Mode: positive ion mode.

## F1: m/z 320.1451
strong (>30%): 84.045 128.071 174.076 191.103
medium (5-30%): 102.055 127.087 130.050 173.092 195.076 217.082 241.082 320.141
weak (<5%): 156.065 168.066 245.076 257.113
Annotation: [M+H]+ of C12H21N3O7; best candidate, uncertain: gamma-glutamyl-meso-diaminopimelic acid, NC(CCCC(NC(=O)CCC(N)C(=O)O)C(=O)O)C(=O)O. Likely class: Carboxylic acids and derivatives. (p = 0.63). tR 1.8 min.
Assigned peaks: 245.076 C9H13N2O6+ (C3H9NO lost); 241.082 C10H13N2O5+ (C2H9NO2 lost); 217.082 C8H13N2O5+; 195.076 C9H11N2O3+; 191.103 C7H15N2O4+; 174.076 C7H12NO4+; 173.092 C7H13N2O3+; 168.066 C8H10NO3+; 130.050 C5H8NO3+; 128.071 C6H10NO2+; 127.087 C6H11N2O+; 102.055 C4H8NO2+; 84.045 C4H6NO+
Structure candidates for C12H21N3O7 [M+H]+, most likely first: gamma-glutamyl-meso-diaminopimelic acid, NC(CCCC(NC(=O)CCC(N)C(=O)O)C(=O)O)C(=O)O, p=63%; NC(CCCC(N)C(=O)OC(=O)C(N)CCC(=O)O)C(=O)O, p=4%; something else, p=33%

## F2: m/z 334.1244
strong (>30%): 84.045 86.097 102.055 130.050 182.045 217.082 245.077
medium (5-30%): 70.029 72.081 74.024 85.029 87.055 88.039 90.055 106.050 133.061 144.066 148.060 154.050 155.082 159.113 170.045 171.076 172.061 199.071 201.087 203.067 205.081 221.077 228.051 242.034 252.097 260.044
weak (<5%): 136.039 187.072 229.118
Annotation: Tentatively Asp-Glu-Ala, CC(NC(=O)C(CCC(=O)O)NC(=O)C(N)CC(=O)O)C(=O)O or a related isomer (C12H19N3O8, [M+H]+). (p = 0.51). tR 2.0 min.
Assigned peaks: 252.097 C11H14N3O4+ (CH6O4 lost); 245.077 C9H13N2O6+ (C3H7NO2 lost); 229.118 C10H17N2O4+; 228.051 C9H10NO6+; 221.077 C7H13N2O6+; 217.082 C8H13N2O5+; 205.081 C7H13N2O5+; 203.067 C7H11N2O5+; 201.087 C8H13N2O4+; 199.071 C8H11N2O4+; 187.072 C7H11N2O4+; 182.045 C8H8NO4+; 172.061 C7H10NO4+; 171.076 C7H11N2O3+; 170.045 C7H8NO4+; 159.113 C7H15N2O2+; 155.082 C7H11N2O2+; 154.050 C7H8NO3+; 148.060 C5H10NO4+; 144.066 C6H10NO3+; 136.039 C7H6NO2+; 133.061 C4H9N2O3+; 130.050 C5H8NO3+; 106.050 C3H8NO3+; 102.055 C4H8NO2+; 90.055 C3H8NO2+; 88.039 C3H6NO2+; 87.055 C3H7N2O+; 86.097 C5H12N+; 85.029 C4H5O2+; 84.045 C4H6NO+; 74.024 C2H4NO2+; 72.081 C4H10N+; 70.029 C3H4NO+

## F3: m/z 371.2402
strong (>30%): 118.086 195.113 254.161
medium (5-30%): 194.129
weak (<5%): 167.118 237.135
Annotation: Fragments with one fitting formula: 118.086 C5H12NO2+. No confident formula. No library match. tR 1.5 min.

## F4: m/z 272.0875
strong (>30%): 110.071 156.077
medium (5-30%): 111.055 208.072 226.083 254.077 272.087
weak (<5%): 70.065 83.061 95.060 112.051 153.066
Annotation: Tentatively O=C(CC(O)C(=O)O)NC(Cc1cnc[nH]1)C(=O)O or a related isomer (C10H13N3O6, [M+H]+). Likely class: Carboxylic acids and derivatives. (p = 0.53). tR 1.6 min.
Assigned peaks: 272.087 C10H14N3O6+ (precursor); 254.077 C10H12N3O5+ (H2O lost); 226.083 C9H12N3O4+ (CH2O2 lost); 208.072 C9H10N3O3+ (CH2O2 + H2O lost); 156.077 C6H10N3O2+; 112.051 C4H6N3O+; 111.055 C5H7N2O+; 110.071 C5H8N3+; 95.060 C5H7N2+
Structure candidates for C10H13N3O6 [M+H]+, most likely first: O=C(CC(O)C(=O)O)NC(Cc1cnc[nH]1)C(=O)O, p=36%; O=C(O)CC(O)C(=O)NC(Cc1cnc[nH]1)C(=O)O (in silico), p=10%; something else, p=54%

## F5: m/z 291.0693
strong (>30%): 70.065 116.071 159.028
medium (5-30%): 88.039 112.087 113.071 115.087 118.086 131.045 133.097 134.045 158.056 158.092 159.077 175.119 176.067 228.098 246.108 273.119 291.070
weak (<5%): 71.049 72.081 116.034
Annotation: Tentatively Inosine, O=c1nc[nH]c2c1ncn2C1OC(CO)C(O)C1O or a related isomer (C10H12N4O5, [M+Na]+). Likely class: Purine nucleosides. (p = 0.60). tR 1.4 min.
Assigned peaks: 291.070 C10H12N4NaO5+ (precursor); 176.067 C5H10N3O4+; 159.077 C6H11N2O3+; 159.028 C5H4N4NaO+; 158.056 C5H8N3O3+; 134.045 C4H8NO4+; 131.045 C4H7N2O3+; 116.071 C5H10NO2+; 113.071 C5H9N2O+; 112.087 C5H10N3+; 88.039 C3H6NO2+; 70.065 C4H8N+
Structure candidates for C10H12N4O5 [M+Na]+, most likely first: Inosine, O=c1nc[nH]c2c1ncn2C1OC(CO)C(O)C1O, p=41%; O=C1N=CN=C2C1C=NN2C1OC(CO)C(O)C1O, p=4%; 2-(hydroxymethyl)-5-(7H-purin-6-yloxy)oxolane-3,4-diol, OCC1OC(Oc2ncnc3nc[nH]c23)C(O)C1O, p=3%; something else, p=52%

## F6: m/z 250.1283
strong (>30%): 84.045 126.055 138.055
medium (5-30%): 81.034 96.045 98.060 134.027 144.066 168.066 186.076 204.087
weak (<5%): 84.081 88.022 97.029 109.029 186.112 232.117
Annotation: Tentatively CCOC1OC(CO)C(O)C(O)C1NC(C)=O or a related isomer (C10H19NO6, [M+H]+). Likely class: Organooxygen compounds. (p = 0.52). tR 1.4 min.
Assigned peaks: 204.087 C8H14NO5+ (C2H6O lost); 186.112 C9H16NO3+ (CH2O2 + H2O lost); 186.076 C8H12NO4+ (C2H8O2 lost); 168.066 C8H10NO3+ (C2H10O3 lost); 144.066 C6H10NO3+; 138.055 C7H8NO2+; 126.055 C6H8NO2+; 98.060 C5H8NO+; 97.029 C5H5O2+; 96.045 C5H6NO+; 84.045 C4H6NO+; 81.034 C5H5O+
Structure candidates for C10H19NO6 [M+H]+, most likely first: CCOC1OC(CO)C(O)C(O)C1NC(C)=O, p=40%; something else, p=60%

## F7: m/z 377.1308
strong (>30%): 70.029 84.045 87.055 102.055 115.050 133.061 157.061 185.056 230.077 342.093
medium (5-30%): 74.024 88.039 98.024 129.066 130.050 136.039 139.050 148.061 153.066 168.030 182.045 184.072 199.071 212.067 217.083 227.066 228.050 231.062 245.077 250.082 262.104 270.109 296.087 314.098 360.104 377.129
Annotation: Likely formula C13H20N4O9 ([M+H]+, ion C13H21N4O9+). (p = 0.79). tR 1.9 min.
Assigned peaks: 377.129 C13H21N4O9+ (precursor); 360.104 C13H18N3O9+ (NH3 lost); 342.093 C13H16N3O8+ (H2O + NH3 lost); 314.098 C12H16N3O7+ (CH5NO2 lost); 296.087 C12H14N3O6+ (CH7NO3 lost); 270.109 C11H16N3O5+; 262.104 C9H16N3O6+; 250.082 C11H12N3O4+; 245.077 C9H13N2O6+; 231.062 C8H11N2O6+; 230.077 C8H12N3O5+; 228.050 C9H10NO6+; 227.066 C9H11N2O5+; 217.083 C8H13N2O5+; 212.067 C8H10N3O4+; 199.071 C8H11N2O4+; 185.056 C7H9N2O4+; 184.072 C7H10N3O3+; 182.045 C8H8NO4+; 168.030 C7H6NO4+; 157.061 C6H9N2O3+; 153.066 C7H9N2O2+; 148.061 C5H10NO4+; 139.050 C6H7N2O2+; 136.039 C7H6NO2+; 133.061 C4H9N2O3+; 130.050 C5H8NO3+; 129.066 C5H9N2O2+; 115.050 C4H7N2O2+; 102.055 C4H8NO2+; 98.024 C4H4NO2+; 88.039 C3H6NO2+; 87.055 C3H7N2O+; 84.045 C4H6NO+; 74.024 C2H4NO2+; 70.029 C3H4NO+
Structure candidates for C13H20N4O9 [M+H]+, most likely first: Asp-Glu-Asn, NC(=O)CC(NC(=O)C(CCC(=O)O)NC(=O)C(N)CC(=O)O)C(=O)O, p=19%; Asn-Glu-Asp, NC(=O)CC(N)C(=O)NC(CCC(=O)O)C(=O)NC(CC(=O)O)C(=O)O, p=16%; Glu-Asp-Asn, NC(=O)CC(NC(=O)C(CC(=O)O)NC(=O)C(N)CCC(=O)O)C(=O)O, p=8%; Asp-Asn-Glu, NC(=O)CC(NC(=O)C(N)CC(=O)O)C(=O)NC(CCC(=O)O)C(=O)O, p=8%; Glu-Asn-Asp, NC(=O)CC(NC(=O)C(N)CCC(=O)O)C(=O)NC(CC(=O)O)C(=O)O, p=5%; something else, p=44%

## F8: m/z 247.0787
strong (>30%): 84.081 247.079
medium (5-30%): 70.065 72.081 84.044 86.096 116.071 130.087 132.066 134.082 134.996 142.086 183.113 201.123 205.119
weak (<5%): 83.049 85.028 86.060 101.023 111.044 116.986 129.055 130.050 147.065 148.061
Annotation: Fragments with one fitting formula: 142.086 C7H12NO2+, 130.050 C5H8NO3+, 116.071 C5H10NO2+, 86.060 C4H8NO+, 84.081 C5H10N+, 84.044 C4H6NO+, 83.049 C5H7O+, 72.081 C4H10N+, 70.065 C4H8N+. Commonly read as 84.081 (lysine or pipecolate immonium), 70.065 (proline immonium), though other structures fit. No confident formula. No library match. tR 2.0 min.

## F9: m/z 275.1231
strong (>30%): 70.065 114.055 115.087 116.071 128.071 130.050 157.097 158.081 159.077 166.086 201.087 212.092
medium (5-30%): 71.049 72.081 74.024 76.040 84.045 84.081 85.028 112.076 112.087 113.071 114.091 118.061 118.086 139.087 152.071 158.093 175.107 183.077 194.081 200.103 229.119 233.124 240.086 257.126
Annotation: Tentative composition C11H19N2O6+. (p = 0.80). tR 1.8 min.
Assigned peaks: 240.086 C11H14NO5+ (H2O + NH3 lost); 229.119 C10H17N2O4+ (CH2O2 lost); 212.092 C10H14NO4+ (CH5NO2 lost); 201.087 C8H13N2O4+ (C3H6O2 lost); 194.081 C10H12NO3+ (CH7NO3 lost); 183.077 C8H11N2O3+ (C3H8O3 lost); 175.107 C7H15N2O3+; 166.086 C9H12NO2+; 159.077 C6H11N2O3+; 158.081 C7H12NO3+; 157.097 C7H13N2O2+; 152.071 C8H10NO2+; 139.087 C7H11N2O+; 130.050 C5H8NO3+; 128.071 C6H10NO2+; 118.086 C5H12NO2+; 116.071 C5H10NO2+; 115.087 C5H11N2O+; 114.091 C6H12NO+; 114.055 C5H8NO2+; 113.071 C5H9N2O+; 112.076 C6H10NO+; 85.028 C4H5O2+; 84.081 C5H10N+; 84.045 C4H6NO+; 76.040 C2H6NO2+; 74.024 C2H4NO2+; 72.081 C4H10N+; 71.049 C4H7O+; 70.065 C4H8N+

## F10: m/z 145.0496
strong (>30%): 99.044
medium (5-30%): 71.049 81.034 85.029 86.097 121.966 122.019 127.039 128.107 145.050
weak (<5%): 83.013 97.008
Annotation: Precursor loses H2O to 127.039, CH2O2 to 99.044, C2H4O2 to 85.029, C2H2O3 to 71.049. Fragments with one fitting formula: 127.039 C6H7O3+, 99.044 C5H7O2+, 85.029 C4H5O2+, 81.034 C5H5O+, 71.049 C4H7O+. No confident formula. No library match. tR 1.8 min.

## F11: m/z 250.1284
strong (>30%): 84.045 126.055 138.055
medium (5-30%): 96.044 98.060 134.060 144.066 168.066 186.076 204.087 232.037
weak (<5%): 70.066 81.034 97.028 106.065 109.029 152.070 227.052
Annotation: Tentatively CCOC1OC(CO)C(O)C(O)C1NC(C)=O or a related isomer (C10H19NO6, [M+H]+). (p = 0.52). tR 1.8 min.
Assigned peaks: 204.087 C8H14NO5+ (C2H6O lost); 186.076 C8H12NO4+ (C2H8O2 lost); 168.066 C8H10NO3+ (C2H10O3 lost); 144.066 C6H10NO3+; 138.055 C7H8NO2+; 134.060 C8H8NO+; 126.055 C6H8NO2+; 106.065 C7H8N+; 98.060 C5H8NO+; 97.028 C5H5O2+; 96.044 C5H6NO+; 84.045 C4H6NO+; 81.034 C5H5O+
Structure candidates for C10H19NO6 [M+H]+, most likely first: CCOC1OC(CO)C(O)C(O)C1NC(C)=O, p=40%; something else, p=60%

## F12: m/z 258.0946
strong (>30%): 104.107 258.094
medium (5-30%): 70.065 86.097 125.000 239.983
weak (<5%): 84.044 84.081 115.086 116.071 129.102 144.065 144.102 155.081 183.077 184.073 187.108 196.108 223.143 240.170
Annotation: Tentative composition C9H17NNaO6+. This ion alone may not settle the call. (p = 0.71). tR 1.7 min.
Assigned peaks: 258.094 C9H17NNaO6+ (precursor); 144.065 C6H10NO3+; 116.071 C5H10NO2+; 104.107 C5H14NO+; 86.097 C5H12N+; 84.081 C5H10N+; 84.044 C4H6NO+; 70.065 C4H8N+

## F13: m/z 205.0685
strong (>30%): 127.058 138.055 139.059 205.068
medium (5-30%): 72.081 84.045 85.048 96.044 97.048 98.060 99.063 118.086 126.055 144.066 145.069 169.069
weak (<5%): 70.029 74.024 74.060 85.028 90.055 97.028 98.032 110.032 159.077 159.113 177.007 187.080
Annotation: Tentative composition C6H14NaO6+. This spectrum alone may not be enough to confirm it. tR 1.8 min.

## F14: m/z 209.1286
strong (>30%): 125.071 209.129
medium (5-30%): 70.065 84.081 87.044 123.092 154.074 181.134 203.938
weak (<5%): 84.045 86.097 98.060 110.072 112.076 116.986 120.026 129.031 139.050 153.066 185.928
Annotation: Tentative composition C11H17N2O2+. Likely class: Carboxylic acids and derivatives. (p = 0.71). tR 1.8 min.
Assigned peaks: 209.129 C11H17N2O2+ (precursor); 181.134 C10H17N2O+ (CO lost); 154.074 C7H10N2O2+•; 153.066 C7H9N2O2+ (C4H8 lost); 139.050 C6H7N2O2+ (C5H10 lost); 125.071 C6H9N2O+ (C5H8O lost); 123.092 C7H11N2+ (C4H6O2 lost); 112.076 C6H10NO+ (C5H7NO lost); 98.060 C5H8NO+; 87.044 C4H7O2+; 84.081 C5H10N+; 84.045 C4H6NO+; 70.065 C4H8N+

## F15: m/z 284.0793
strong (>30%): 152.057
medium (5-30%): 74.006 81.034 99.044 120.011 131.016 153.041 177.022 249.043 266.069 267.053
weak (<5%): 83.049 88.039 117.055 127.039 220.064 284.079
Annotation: Precursor loses H2O + NH3 to 249.043. Fragments with one fitting formula: 99.044 C5H7O2+, 81.034 C5H5O+. No confident formula. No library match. tR 1.5 min.

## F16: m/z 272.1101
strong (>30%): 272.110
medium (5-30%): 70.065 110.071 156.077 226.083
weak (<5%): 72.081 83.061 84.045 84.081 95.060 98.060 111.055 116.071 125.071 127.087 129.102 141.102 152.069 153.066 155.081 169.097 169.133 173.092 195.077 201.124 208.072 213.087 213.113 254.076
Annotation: Composition C10H19NNaO6+; not identified further. This ion alone may not settle the call. tR 1.3 min.

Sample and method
Sample origin: Ampelomyces
Instrument: Q Exactive
Preparation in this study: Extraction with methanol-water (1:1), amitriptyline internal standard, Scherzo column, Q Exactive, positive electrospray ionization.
Material: fungal Mycelia
Extract: methanol-water (1:1)
Method: Scherzo column, positive ESI, Q Exactive
Time: 1 month
Project: Tomato Endophyte Positive Mode
Accession: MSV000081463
